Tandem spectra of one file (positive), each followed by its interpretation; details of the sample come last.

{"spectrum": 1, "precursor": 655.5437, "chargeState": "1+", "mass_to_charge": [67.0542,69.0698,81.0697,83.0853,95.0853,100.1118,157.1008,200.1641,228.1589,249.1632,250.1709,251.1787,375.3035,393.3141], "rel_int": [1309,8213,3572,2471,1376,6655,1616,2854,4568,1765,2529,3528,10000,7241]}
Fragments with one fitting formula: 157.1008 C12H13+, 100.1118 C6H14N+, 95.0853 C7H11+, 83.0853 C6H11+, 81.0697 C6H9+, 69.0698 C5H9+, 67.0542 C5H7+. Ranked ion formulas (unconfirmed): C38H75N2O4S+ (score 0.45, explains 94%). Retention time: 484 s.

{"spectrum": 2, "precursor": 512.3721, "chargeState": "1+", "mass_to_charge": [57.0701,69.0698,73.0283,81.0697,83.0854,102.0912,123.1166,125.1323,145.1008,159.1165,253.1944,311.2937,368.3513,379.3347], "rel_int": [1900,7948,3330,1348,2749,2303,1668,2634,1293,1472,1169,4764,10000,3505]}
Ion formula probably C32H50NO4+. Retention time: 482 s.
Assigned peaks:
- 379.3347 C28H43+
- 311.2937 C20H39O2+
- 253.1944 C19H25+
- 159.1165 C12H15+
- 145.1008 C11H13+
- 125.1323 C9H17+
- 123.1166 C9H15+
- 102.0912 C5H12NO+
- 83.0854 C6H11+
- 81.0697 C6H9+
- 73.0283 C3H5O2+
- 69.0698 C5H9+
- 57.0701 C4H9+

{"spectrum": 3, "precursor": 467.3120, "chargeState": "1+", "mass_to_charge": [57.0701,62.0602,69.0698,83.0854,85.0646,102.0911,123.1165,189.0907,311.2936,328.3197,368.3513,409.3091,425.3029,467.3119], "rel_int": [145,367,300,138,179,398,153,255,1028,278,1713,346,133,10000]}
The ion is C28H44NaO4+. Another ion of the same compound would help confirm this. Retention time: 488 s.

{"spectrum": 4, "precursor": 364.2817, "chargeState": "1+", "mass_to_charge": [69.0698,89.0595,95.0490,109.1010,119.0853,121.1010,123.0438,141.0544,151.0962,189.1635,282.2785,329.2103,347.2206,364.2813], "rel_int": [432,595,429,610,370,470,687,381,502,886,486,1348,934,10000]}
C20H39NNaO3+; most likely C20H39NO3 as [M+Na]+. No structure assigned. This scan alone may not settle the call. Retention time: 486 s.
Assigned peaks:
- 364.2813 precursor
- 282.2785 C18H36NO+ (C2H3NaO2 lost)
- 189.1635 C14H21+
- 141.0544 C7H9O3+
- 123.0438 C7H7O2+
- 119.0853 C9H11+
- 109.1010 C8H13+
- 95.0490 C6H7O+
- 69.0698 C5H9+

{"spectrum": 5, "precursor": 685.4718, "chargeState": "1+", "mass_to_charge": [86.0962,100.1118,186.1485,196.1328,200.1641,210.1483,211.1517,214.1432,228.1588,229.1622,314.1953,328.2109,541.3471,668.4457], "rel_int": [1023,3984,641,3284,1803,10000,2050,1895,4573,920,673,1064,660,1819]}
C35H65N4O9+; most likely C35H61N3O9 as [M+NH4]+. No structure assigned. Likely class: Peptidomimetics. Retention time: 479 s.
Chance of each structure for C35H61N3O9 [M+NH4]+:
- 0.10 Enniatin A1, CCC(C)C1C(=O)OC(C(C)C)C(=O)N(C)C(C(C)CC)C(=O)OC(C(C)C)C(=O)N(C)C(C(C)C)C(=O)OC(C(C)C)C(=O)N1C
- 0.03 CCC(C)C1C(=O)OC(C(C)C)C(=O)N(C)C(CC(C)C)C(=O)OC(C(C)C)C(=O)N(C)C(C(C)C)C(=O)OC(C(C)C)C(=O)N1C
- 0.87 none of these
Assigned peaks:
- 668.4457 C35H62N3O9+ (NH3 lost)
- 541.3471 C28H49N2O8+
- 328.2109 C17H30NO5+
- 314.1953 C16H28NO5+
- 228.1588 C12H22NO3+
- 214.1432 C11H20NO3+
- 210.1483 C12H20NO2+
- 200.1641 C11H22NO2+
- 196.1328 C11H18NO2+
- 186.1485 C10H20NO2+
- 100.1118 C6H14N+
- 86.0962 C5H12N+

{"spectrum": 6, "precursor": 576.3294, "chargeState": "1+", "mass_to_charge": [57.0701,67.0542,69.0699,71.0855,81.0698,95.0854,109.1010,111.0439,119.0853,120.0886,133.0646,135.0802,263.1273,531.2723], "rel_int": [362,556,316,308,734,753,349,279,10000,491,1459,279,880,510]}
Fragments with one fitting formula: 119.0853 C9H11+, 95.0854 C7H11+, 81.0698 C6H9+, 67.0542 C5H7+. Ranked ion formulas (unconfirmed): C28H51NO9P+ (score 0.24, explains 95%); C35H46NO6+ (score 0.14, explains 92%). Retention time: 490 s.

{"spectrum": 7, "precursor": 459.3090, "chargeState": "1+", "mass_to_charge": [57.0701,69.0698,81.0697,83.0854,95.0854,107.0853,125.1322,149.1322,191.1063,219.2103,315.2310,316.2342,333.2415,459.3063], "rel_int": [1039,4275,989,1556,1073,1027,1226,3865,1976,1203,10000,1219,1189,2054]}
Tentatively Chaxine B, CC(C)C(C)C=CC(C)C1CCC2C(=CC(=O)OC3(C)CCC(O)CC3=O)C(=O)CCC21C or a related isomer (C28H42O5, [M+H]+). Likely class: Prenol lipids. Retention time: 483 s.
Chance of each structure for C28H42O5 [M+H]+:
- 0.41 Chaxine B, CC(C)C(C)C=CC(C)C1CCC2C(=CC(=O)OC3(C)CCC(O)CC3=O)C(=O)CCC21C
- 0.16 CC(C)C(C)C=CC(C)C1CCC2C(=CC(=O)OC3CCC(C)(O)C(=O)C3)C(=O)CCC21C
- 0.43 none of these
Assigned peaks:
- 459.3063 precursor
- 333.2415 C21H33O3+
- 315.2310 C21H31O2+
- 219.2103 C16H27+
- 191.1063 C12H15O2+
- 149.1322 C11H17+
- 125.1322 C9H17+
- 107.0853 C8H11+
- 95.0854 C7H11+
- 83.0854 C6H11+
- 81.0697 C6H9+
- 69.0698 C5H9+
- 57.0701 C4H9+

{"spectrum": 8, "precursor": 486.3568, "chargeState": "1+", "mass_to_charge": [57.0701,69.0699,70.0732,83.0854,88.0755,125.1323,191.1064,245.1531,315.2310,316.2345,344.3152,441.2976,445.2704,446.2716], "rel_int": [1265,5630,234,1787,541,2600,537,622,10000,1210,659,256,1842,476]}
Ion formula probably C30H48NO4+. Retention time: 492 s.
Assigned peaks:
- 344.3152 C20H42NO3+
- 315.2310 C21H31O2+
- 245.1531 C16H21O2+
- 191.1064 C12H15O2+
- 125.1323 C9H17+
- 83.0854 C6H11+
- 69.0699 C5H9+
- 57.0701 C4H9+

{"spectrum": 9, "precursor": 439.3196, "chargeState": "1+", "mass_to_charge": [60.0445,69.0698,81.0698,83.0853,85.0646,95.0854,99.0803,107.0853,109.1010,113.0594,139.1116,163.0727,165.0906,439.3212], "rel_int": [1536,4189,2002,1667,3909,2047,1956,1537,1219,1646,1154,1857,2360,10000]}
Ion formula probably C29H43O3+. Retention time: 481 s.
Assigned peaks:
- 439.3212 precursor
- 165.0906 C10H13O2+
- 139.1116 C9H15O+
- 113.0594 C6H9O2+
- 109.1010 C8H13+
- 107.0853 C8H11+
- 99.0803 C6H11O+
- 95.0854 C7H11+
- 85.0646 C5H9O+
- 83.0853 C6H11+
- 81.0698 C6H9+
- 69.0698 C5H9+

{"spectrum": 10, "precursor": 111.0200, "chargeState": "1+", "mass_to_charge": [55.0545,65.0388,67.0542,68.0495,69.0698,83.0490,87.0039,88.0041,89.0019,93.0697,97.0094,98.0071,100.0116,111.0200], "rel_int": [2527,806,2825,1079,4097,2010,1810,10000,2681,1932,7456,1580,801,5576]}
Unknown. Retention time: 491 s.

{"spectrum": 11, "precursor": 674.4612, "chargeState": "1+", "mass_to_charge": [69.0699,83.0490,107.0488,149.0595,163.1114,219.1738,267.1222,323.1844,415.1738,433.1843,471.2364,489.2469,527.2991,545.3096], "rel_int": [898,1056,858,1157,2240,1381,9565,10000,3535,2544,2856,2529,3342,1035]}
Likely CC(C)(C)c1cc(CCC(=O)OCC(CO)(CO)COC(=O)CCc2cc(C(C)(C)C)c(O)c(C(C)(C)C)c2)cc(C(C)(C)C)c1O (C39H60O8, [M+NH4]+). Retention time: 490 s.
Chance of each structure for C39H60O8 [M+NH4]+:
- 0.76 CC(C)(C)c1cc(CCC(=O)OCC(CO)(CO)COC(=O)CCc2cc(C(C)(C)C)c(O)c(C(C)(C)C)c2)cc(C(C)(C)C)c1O
- 0.24 none of these
Assigned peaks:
- 545.3096 C31H45O8+
- 489.2469 C27H37O8+
- 433.1843 C23H29O8+
- 323.1844 C18H27O5+
- 267.1222 C14H19O5+
- 219.1738 C15H23O+ from *Cc1cc(C(C)(C)C)c(O)c(C(C)(C)C)c1
- 163.1114 C11H15O+
- 149.0595 C9H9O2+
- 107.0488 C7H7O+ hydroxybenzyl
- 83.0490 C5H7O+
- 69.0699 C5H9+

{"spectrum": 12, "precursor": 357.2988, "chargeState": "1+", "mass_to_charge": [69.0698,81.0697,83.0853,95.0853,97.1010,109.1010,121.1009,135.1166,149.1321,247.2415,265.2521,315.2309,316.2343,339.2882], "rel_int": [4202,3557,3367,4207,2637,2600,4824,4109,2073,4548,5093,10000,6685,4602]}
The ion is C21H41O4+. Retention time: 480 s.
Assigned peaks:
- 339.2882 C21H39O3+ (H2O lost)
- 265.2521 C18H33O+ (C3H8O3 lost)
- 247.2415 C18H31+
- 149.1321 C11H17+
- 135.1166 C10H15+
- 109.1010 C8H13+
- 97.1010 C7H13+
- 95.0853 C7H11+
- 83.0853 C6H11+
- 81.0697 C6H9+
- 69.0698 C5H9+

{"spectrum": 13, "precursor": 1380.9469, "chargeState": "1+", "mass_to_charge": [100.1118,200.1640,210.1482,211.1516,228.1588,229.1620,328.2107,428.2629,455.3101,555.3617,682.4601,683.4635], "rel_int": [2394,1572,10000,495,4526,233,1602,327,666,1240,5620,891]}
Tentatively Enniatin A, CCC(C)C1C(=O)OC(C(C)C)C(=O)N(C)C(C(C)CC)C(=O)OC(C(C)C)C(=O)N(C)C(C(C)CC)C(=O)OC(C(C)C)C(=O)N1C or a related isomer (C36H63N3O9, [2M+NH4]+). Likely class: Peptidomimetics. Another ion of the same compound would help confirm this. Retention time: 492 s.
Assigned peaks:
- 455.3101 C24H43N2O6+
- 328.2107 C17H30NO5+
- 228.1588 C12H22NO3+
- 210.1482 C12H20NO2+
- 200.1640 C11H22NO2+
- 100.1118 C6H14N+

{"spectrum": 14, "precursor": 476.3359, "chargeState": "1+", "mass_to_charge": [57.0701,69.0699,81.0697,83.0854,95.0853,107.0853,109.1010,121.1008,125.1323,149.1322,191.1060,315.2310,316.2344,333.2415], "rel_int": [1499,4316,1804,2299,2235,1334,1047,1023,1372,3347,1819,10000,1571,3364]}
Ion formula probably C28H46NO5+. Likely class: Prenol lipids. Retention time: 479 s.
Assigned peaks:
- 333.2415 C21H33O3+
- 315.2310 C21H31O2+
- 191.1060 C12H15O2+
- 149.1322 C11H17+
- 125.1323 C9H17+
- 109.1010 C8H13+
- 107.0853 C8H11+
- 95.0853 C7H11+
- 83.0854 C6H11+
- 81.0697 C6H9+
- 69.0699 C5H9+
- 57.0701 C4H9+

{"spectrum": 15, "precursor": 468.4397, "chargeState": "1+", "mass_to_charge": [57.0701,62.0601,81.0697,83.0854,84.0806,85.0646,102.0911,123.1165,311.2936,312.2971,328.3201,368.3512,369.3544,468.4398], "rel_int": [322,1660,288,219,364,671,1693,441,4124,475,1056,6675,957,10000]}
[M+H]+ of C29H57NO3; probably CCCCCCCCCCCCCCCCCC(=O)OCCN1C(C)(C)CC(O)CC1(C)C or a near isomer. Likely class: Fatty Acyls. Retention time: 478 s.
Chance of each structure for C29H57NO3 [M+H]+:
- 0.71 CCCCCCCCCCCCCCCCCC(=O)OCCN1C(C)(C)CC(O)CC1(C)C
- 0.29 none of these
Assigned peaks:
- 468.4398 precursor
- 368.3512 C23H46NO2+
- 328.3201 C20H42NO2+
- 311.2936 C20H39O2+
- 123.1165 C9H15+
- 102.0911 C5H12NO+
- 85.0646 C5H9O+
- 84.0806 C5H10N+
- 81.0697 C6H9+
- 62.0601 C2H8NO+
- 57.0701 C4H9+

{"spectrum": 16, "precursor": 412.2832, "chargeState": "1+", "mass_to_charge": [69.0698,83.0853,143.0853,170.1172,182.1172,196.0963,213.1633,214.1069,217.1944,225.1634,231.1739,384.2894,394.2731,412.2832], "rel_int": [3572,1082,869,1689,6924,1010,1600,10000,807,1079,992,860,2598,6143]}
The ion is C26H38NO3+. Likely class: Prenol lipids. Retention time: 479 s.
Assigned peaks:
- 412.2832 precursor
- 394.2731 C26H36NO2+ (H2O lost)
- 384.2894 C25H38NO2+ (CO lost)
- 231.1739 C16H23O+
- 225.1634 C17H21+
- 217.1944 C16H25+
- 213.1633 C16H21+
- 196.0963 C10H14NO3+
- 182.1172 C10H16NO2+
- 170.1172 C9H16NO2+
- 143.0853 C11H11+
- 83.0853 C6H11+
- 69.0698 C5H9+

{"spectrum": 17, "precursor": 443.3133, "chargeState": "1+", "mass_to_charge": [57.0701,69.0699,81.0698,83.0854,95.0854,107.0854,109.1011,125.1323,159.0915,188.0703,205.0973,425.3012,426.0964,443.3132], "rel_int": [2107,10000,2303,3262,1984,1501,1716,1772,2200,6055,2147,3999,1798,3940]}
C28H43O4+; most likely C28H42O4 as [M+H]+. No structure assigned. This scan alone may not settle the call. Retention time: 483 s.
Assigned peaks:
- 443.3132 precursor
- 125.1323 C9H17+
- 109.1011 C8H13+
- 107.0854 C8H11+
- 95.0854 C7H11+
- 83.0854 C6H11+
- 81.0698 C6H9+
- 69.0699 C5H9+
- 57.0701 C4H9+

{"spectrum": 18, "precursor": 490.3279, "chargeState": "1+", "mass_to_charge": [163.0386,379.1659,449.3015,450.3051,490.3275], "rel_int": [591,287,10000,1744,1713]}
Ion formula probably C30H45NNaO3+. Another ion of the same compound would help confirm this. Retention time: 495 s.
Assigned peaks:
- 490.3275 precursor
- 449.3015 C28H42NaO3+ (C2H3N lost)
- 163.0386 C9H7O3+

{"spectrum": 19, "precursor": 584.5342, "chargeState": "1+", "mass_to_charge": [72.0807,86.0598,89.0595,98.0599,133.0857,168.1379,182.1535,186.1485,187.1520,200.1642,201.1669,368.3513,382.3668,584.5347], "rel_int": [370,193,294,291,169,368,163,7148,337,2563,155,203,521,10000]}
Fragments with one fitting formula: 168.1379 C10H18NO+, 72.0807 C4H10N+. Ranked ion formulas (unconfirmed): C34H70N3O4+ (score 0.15, explains 92%). Retention time: 480 s.

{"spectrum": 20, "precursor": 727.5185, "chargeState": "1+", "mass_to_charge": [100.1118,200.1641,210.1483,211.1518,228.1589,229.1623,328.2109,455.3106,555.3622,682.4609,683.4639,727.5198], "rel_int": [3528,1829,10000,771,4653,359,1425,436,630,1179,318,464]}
Ion formula probably C38H71N4O9+. Retention time: 489 s.
Assigned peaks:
- 727.5198 precursor
- 682.4609 C36H64N3O9+ (C2H7N lost)
- 555.3622 C29H51N2O8+
- 455.3106 C24H43N2O6+
- 328.2109 C17H30NO5+
- 228.1589 C12H22NO3+
- 210.1483 C12H20NO2+
- 200.1641 C11H22NO2+
- 100.1118 C6H14N+

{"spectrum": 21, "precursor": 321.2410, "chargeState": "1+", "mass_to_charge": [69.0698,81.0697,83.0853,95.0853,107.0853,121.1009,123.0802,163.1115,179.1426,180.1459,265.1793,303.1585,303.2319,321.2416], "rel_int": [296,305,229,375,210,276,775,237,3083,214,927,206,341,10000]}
Tentatively the lipid FA 20:4;O (C20H32O3, [M+H]+). Retention time: 481 s.
Assigned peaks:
- 321.2416 precursor
- 303.2319 C20H31O2+ (H2O lost)
- 265.1793 C16H25O3+ (C4H8 lost)
- 179.1426 C12H19O+
- 163.1115 C11H15O+
- 123.0802 C8H11O+
- 107.0853 C8H11+
- 95.0853 C7H11+
- 83.0853 C6H11+
- 81.0697 C6H9+
- 69.0698 C5H9+

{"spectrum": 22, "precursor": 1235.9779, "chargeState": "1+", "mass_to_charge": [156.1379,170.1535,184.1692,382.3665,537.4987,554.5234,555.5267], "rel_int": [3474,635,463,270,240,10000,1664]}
Fragments with one fitting formula: 170.1535 C10H20NO+, 156.1379 C9H18NO+. Retention time: 486 s.

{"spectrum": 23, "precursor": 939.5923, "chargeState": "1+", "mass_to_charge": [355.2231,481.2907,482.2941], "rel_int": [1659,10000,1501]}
Tentatively Chaxine B, CC(C)C(C)C=CC(C)C1CCC2C(=CC(=O)OC3(C)CCC(O)CC3=O)C(=O)CCC21C or a related isomer (C28H42O5, [2M+Na]+). Another ion of the same compound would help confirm this. Retention time: 477 s.
Assigned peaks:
- 481.2907 C28H42NaO5+
- 355.2231 C21H32NaO3+

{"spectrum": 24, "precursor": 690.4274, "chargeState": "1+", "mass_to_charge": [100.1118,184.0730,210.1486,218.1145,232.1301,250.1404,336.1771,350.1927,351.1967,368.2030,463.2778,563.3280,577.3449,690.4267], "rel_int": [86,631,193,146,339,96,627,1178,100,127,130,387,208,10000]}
Fragments with one fitting formula: 100.1118 C6H14N+. Ranked ion formulas (unconfirmed): C35H61N3NaO9+ (score 0.35, explains 97%). Retention time: 481 s.

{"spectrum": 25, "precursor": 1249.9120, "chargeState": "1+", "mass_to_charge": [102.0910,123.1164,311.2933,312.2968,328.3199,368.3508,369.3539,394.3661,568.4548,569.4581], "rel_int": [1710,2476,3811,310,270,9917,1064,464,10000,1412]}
Fragments with one fitting formula: 123.1164 C9H15+, 102.0910 C5H12NO+. Retention time: 484 s.

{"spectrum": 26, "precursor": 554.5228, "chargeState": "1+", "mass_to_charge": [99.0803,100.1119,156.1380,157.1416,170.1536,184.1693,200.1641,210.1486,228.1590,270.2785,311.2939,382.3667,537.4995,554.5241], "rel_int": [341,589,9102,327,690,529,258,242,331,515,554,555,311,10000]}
Ranked ion formulas (unconfirmed): C33H68N3O3+ (score 0.86, explains 93%). If right, neutral C33H67N3O3, [M+H]+. If C33H68N3O3+: main product ions: 382.3667 C24H48NO2+, 311.2939 C20H39O2+, 270.2785 C17H36NO+, 184.1693 C11H22NO+, 170.1536 C10H20NO+, 156.1380 C9H18NO+, 100.1119 C6H14N+. Retention time: 499 s.

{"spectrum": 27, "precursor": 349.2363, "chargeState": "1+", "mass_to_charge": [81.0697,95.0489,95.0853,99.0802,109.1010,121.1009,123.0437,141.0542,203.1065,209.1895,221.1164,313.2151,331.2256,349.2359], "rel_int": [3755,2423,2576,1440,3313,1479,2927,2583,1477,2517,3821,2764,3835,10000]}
C21H33O4+; most likely C21H32O4 as [M+H]+. No structure assigned. Likely class: Prenol lipids. Retention time: 476 s.
Assigned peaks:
- 349.2359 precursor
- 331.2256 C21H31O3+ (H2O lost)
- 313.2151 C21H29O2+ (2 H2O lost)
- 221.1164 C13H17O3+
- 209.1895 C14H25O+
- 203.1065 C13H15O2+
- 141.0542 C7H9O3+
- 123.0437 C7H7O2+
- 109.1010 C8H13+
- 99.0802 C6H11O+
- 95.0853 C7H11+
- 95.0489 C6H7O+
- 81.0697 C6H9+

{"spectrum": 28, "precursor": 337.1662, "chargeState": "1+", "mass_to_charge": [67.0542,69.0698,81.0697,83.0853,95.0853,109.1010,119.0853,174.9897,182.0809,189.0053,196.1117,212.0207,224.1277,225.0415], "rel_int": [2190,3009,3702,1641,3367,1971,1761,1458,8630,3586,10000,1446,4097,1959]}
Reads as calcium adduct ion (CaC15H27N3O3+). Retention time: 486 s.

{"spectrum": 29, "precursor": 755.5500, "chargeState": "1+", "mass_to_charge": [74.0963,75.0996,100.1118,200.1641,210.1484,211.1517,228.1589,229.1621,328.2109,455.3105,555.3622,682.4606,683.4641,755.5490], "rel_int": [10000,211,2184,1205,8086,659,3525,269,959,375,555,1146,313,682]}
Fragments with one fitting formula: 100.1118 C6H14N+, 74.0963 C4H12N+. Ranked ion formulas (unconfirmed): C40H75N4O9+ (score 0.16, explains 85%). Retention time: 484 s.

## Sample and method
Organism: Alternaria
Mass spectrometer: Q Exactive
Sample: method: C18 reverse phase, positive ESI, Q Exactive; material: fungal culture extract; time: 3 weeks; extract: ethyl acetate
Project: Chemical and Genetic Fungal Diversity
Tags: LCMS, ALTERNARIA
